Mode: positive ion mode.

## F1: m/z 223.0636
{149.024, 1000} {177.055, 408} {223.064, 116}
Probably not a sample metabolite as such: calcium adduct ion, CaC10H15O3+. tR 2.4 min.

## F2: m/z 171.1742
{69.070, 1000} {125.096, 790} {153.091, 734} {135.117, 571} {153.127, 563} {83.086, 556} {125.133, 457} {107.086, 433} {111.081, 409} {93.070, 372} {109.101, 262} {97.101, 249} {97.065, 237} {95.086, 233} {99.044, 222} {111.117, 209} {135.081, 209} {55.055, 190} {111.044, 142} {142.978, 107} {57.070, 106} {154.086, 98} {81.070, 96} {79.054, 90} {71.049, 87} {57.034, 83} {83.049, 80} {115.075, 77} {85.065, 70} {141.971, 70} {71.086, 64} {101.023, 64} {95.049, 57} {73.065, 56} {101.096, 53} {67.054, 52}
C11H23O+; most likely C11H22O as [M+H]+. No structure assigned. tR 2.4 min.

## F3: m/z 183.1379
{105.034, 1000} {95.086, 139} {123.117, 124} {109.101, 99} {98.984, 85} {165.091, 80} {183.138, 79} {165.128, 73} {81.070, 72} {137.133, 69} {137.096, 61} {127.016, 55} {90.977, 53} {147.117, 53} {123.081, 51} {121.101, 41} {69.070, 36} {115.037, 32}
C11H19O2+; most likely C11H18O2 as [M+H]+. No structure assigned. tR 2.4 min.

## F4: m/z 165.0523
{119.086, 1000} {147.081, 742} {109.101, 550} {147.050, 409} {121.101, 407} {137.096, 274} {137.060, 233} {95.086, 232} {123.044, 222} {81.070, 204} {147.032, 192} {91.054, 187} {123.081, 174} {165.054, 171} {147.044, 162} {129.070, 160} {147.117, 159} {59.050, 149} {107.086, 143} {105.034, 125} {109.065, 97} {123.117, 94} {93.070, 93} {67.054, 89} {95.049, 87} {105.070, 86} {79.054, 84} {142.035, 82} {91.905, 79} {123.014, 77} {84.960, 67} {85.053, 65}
Tentative composition C7H10NaO3+. This ion alone may not settle the call. tR 2.4 min.

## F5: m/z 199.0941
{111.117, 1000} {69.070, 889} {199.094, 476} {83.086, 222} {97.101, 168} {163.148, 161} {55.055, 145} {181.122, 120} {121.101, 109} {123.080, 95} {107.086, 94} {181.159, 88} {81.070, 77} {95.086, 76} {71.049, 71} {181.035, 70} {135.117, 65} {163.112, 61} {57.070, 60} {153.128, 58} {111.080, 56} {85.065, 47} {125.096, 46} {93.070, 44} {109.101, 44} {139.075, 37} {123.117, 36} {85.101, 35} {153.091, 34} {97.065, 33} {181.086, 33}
Tentative composition C8H16NaO4+. tR 2.5 min.
Annotated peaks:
- 55.055: C4H7+
- 57.070: C4H9+
- 69.070: C5H9+
- 71.049: C4H7O+
- 81.070: C6H9+
- 83.086: C6H11+
- 85.065: C5H9O+
- 93.070: C7H9+
- 95.086: C7H11+
- 97.101: C7H13+
- 107.086: C8H11+
- 111.080: C7H11O+
- 123.080: C8H11O+
- 125.096: C8H13O+
- 199.094: precursor

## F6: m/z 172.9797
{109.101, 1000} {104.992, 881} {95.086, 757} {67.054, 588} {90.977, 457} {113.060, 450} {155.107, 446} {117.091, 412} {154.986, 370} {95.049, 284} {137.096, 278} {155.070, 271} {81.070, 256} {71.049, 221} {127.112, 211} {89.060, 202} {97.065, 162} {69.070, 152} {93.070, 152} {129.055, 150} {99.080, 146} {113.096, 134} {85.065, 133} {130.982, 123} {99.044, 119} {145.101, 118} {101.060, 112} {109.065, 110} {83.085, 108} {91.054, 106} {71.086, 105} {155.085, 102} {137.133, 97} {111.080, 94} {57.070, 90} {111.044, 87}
Formula: undetermined. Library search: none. tR 2.5 min.

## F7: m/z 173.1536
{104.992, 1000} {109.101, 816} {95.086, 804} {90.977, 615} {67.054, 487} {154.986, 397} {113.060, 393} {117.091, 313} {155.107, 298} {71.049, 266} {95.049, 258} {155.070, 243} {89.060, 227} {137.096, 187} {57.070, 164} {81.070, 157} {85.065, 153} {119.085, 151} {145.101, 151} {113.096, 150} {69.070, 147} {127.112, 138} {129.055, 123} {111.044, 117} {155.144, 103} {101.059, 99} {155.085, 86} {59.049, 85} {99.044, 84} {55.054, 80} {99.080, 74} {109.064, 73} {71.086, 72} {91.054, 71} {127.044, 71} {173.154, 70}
C10H21O2+; most likely C10H20O2 as [M+H]+. No structure assigned. tR 2.5 min.

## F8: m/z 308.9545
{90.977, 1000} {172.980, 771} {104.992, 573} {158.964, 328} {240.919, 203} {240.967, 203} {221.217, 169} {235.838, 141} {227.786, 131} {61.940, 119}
Likely inorganic or metal-containing ion. tR 2.6 min.

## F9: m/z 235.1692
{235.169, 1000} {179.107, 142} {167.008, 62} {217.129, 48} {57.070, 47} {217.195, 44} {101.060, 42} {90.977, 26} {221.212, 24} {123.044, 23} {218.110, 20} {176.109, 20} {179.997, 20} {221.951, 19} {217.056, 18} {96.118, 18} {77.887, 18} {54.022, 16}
C15H23O2+; most likely C15H22O2 as [M+H]+. No structure assigned. tR 2.6 min.

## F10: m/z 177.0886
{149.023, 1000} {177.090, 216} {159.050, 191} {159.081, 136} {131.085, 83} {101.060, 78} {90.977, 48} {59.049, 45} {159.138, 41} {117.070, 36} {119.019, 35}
Composition C9H14NaO2+; not identified further. This ion alone may not settle the call. Much of the strong signal is not assigned to this ion. tR 2.7 min.

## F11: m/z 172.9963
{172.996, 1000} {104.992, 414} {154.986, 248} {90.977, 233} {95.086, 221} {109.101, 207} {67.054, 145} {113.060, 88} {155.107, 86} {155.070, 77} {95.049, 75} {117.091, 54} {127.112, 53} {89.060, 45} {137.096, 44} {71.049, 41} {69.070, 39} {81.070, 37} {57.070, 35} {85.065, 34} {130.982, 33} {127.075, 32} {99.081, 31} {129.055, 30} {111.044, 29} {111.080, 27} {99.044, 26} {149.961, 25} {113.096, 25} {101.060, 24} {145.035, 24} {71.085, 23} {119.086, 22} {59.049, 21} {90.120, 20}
Precursor loses H2O to 154.986. Formula: undetermined. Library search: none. tR 2.7 min.

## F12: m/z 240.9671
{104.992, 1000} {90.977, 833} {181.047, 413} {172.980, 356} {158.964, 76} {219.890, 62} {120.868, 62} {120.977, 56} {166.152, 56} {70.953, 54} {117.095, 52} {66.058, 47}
Probably not a sample metabolite as such: salt cluster ion, C4H5O6Na4+. tR 2.8 min.

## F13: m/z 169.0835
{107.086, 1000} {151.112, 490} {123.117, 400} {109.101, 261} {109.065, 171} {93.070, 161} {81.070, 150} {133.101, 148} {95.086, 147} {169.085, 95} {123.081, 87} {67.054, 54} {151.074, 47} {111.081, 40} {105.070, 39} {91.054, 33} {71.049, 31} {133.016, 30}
Formula: undetermined. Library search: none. tR 2.8 min.

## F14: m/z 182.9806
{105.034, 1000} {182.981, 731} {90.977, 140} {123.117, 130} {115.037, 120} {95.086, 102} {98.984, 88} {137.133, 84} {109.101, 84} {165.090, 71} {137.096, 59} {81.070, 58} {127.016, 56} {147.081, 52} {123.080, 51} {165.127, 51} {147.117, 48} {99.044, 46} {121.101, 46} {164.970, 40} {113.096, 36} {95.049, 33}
Formula: undetermined. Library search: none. tR 3.0 min.

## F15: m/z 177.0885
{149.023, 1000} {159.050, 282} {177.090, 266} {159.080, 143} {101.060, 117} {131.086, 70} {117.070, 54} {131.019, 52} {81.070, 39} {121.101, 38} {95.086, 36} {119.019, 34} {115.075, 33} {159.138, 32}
Composition C9H14NaO2+; not identified further. This ion alone may not settle the call. tR 3.0 min.

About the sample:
Method: laboratory 24
Run type: blank
Study: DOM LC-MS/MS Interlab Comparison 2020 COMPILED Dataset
